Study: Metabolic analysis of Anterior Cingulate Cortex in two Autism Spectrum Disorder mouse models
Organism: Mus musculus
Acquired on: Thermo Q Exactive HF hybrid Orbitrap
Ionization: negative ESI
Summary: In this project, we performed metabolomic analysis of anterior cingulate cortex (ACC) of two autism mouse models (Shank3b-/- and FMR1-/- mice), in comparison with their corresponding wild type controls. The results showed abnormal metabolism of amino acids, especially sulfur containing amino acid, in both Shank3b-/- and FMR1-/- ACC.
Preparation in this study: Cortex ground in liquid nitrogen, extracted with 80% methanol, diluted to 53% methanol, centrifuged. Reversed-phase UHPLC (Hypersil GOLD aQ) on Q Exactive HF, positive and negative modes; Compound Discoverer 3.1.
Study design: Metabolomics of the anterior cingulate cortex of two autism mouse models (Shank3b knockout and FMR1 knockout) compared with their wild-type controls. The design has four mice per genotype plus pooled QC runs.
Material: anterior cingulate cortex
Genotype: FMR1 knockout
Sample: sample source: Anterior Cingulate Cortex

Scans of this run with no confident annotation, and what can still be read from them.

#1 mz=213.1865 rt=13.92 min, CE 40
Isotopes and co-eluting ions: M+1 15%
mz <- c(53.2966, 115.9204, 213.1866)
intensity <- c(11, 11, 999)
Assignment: Best ion formula, uncertain: C13H25O2-. A better scan would help confirm this.

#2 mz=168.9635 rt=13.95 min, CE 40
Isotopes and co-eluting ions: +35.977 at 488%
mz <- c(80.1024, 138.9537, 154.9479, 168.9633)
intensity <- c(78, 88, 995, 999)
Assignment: Reads as inorganic or metal-containing ion. A better scan would help confirm this.

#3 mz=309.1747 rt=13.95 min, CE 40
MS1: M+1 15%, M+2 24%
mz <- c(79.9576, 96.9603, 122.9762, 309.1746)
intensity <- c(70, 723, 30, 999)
ann <- c(NA, "HO4S-", "C2H3O4S-", "precursor")
Assignment: [M-H]- of C14H30O5S; probably C12-ae1s (tentative), CCCCCCCCCCCCOCCOS(=O)(=O)O or a near isomer.
Candidates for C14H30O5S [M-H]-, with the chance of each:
- C12-ae1s (tentative), CCCCCCCCCCCCOCCOS(=O)(=O)O, p=81%
- not listed, p=19%

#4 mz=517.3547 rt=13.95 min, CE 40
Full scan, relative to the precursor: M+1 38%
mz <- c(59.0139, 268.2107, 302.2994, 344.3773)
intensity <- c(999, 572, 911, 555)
ann <- c("C2H3O2-", NA, "C22H38-•", NA)
Assignment: Best ion formula, uncertain: C31H49O6-.
Candidates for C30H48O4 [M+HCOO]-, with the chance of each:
- CC(=O)OC1CCC2(C)C3CCC4(C)C(CCC4C(C)C=CC(C)C(C)C)C3=CC(O)C2(O)C1, p=6%
- CC(=O)OC1CCC2(C)C3CCC4(C)C(C(C)C=CC(C)C(C)C)CCC4C3(O)C=CC2(O)C1, p=5%
- not listed, p=89%

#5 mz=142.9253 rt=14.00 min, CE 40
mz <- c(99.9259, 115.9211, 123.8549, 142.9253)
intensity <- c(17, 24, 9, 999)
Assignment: Best ion formula, uncertain: C3BrN2-. A better scan would help confirm this.

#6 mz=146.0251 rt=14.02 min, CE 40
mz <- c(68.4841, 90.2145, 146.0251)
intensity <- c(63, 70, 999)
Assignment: Best ion formula, uncertain: C8H4NO2-. A better scan would help confirm this.

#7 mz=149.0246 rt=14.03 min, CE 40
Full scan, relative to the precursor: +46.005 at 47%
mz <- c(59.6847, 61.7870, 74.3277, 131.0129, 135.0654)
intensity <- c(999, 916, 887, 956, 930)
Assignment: Best ion formula, uncertain: C8H5O3-. A better scan would help confirm this. Much of the strong signal is not assigned to this ion.

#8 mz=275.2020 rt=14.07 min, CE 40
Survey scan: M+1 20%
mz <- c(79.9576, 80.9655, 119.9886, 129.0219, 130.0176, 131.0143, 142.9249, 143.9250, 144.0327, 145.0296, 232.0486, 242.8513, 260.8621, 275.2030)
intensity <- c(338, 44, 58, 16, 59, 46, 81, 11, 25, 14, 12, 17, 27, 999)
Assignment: Best ion formula, uncertain: C18H27O2-. This ion alone may not settle the call.

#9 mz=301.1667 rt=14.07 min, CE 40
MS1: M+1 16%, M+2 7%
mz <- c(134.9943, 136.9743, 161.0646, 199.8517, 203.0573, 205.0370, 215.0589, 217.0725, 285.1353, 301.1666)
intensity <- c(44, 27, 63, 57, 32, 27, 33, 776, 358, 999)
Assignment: Candidate ion formulas, none certain: C15H25O6- 0.88. Top candidate: [M-H]- of C15H26O6. Assuming C15H25O6-: main product ions: 285.1353 C14H21O6-, 217.0725 C9H13O6-, 203.0573 C8H11O6-, 134.9943 C3H3O6-.

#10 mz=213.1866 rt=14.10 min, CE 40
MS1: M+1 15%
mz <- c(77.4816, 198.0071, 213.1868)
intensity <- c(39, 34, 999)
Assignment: Composition C13H25O2-; not identified further. A better scan would help confirm this.

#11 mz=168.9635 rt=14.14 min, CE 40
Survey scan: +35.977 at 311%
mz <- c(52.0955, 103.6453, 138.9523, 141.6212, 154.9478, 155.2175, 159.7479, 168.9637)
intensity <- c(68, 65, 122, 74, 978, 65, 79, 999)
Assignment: Reads as inorganic or metal-containing ion. A better scan would help confirm this.

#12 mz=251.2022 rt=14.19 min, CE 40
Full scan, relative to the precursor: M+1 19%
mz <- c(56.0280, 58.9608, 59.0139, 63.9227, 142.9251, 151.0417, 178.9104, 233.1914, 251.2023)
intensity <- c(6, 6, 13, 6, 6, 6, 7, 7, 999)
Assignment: Best ion formula, uncertain: C16H27O2-.

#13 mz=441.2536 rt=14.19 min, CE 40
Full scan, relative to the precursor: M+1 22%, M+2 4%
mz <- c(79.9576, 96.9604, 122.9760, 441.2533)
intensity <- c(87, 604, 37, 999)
ann <- c(NA, "HO4S-", "C2H3O4S-", "precursor")
Assignment: Tentatively CCCCCCCCCCCCOCCOCCOCCOCCOS(=O)(=O)O or a related isomer (C20H42O8S, [M-H]-). Class: Organic sulfuric acids and derivatives.
Candidates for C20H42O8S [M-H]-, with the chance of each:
- CCCCCCCCCCCCOCCOCCOCCOCCOS(=O)(=O)O, p=59%
- not listed, p=41%

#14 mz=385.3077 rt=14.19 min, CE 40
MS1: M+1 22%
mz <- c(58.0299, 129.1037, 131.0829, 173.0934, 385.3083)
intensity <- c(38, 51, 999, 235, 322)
ann <- c(NA, "C6H13N2O-", "C5H11N2O2-", "C7H13N2O3-", "precursor")
Assignment: [M-H]- of C21H42N2O4; probably 3-hydroxyhexadecanoyl ornithine, CCCCCCCCCCCCCC(O)CC(=O)NC(CCCN)C(=O)O or a near isomer.
Candidates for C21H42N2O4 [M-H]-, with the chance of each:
- 3-hydroxyhexadecanoyl ornithine, CCCCCCCCCCCCCC(O)CC(=O)NC(CCCN)C(=O)O, p=50%
- not listed, p=50%

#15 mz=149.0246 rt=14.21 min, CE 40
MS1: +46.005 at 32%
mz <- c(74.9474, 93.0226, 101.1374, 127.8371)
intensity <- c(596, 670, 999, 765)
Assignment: Best ion formula, uncertain: C8H5O3-. Much of the strong signal is not assigned to this ion.
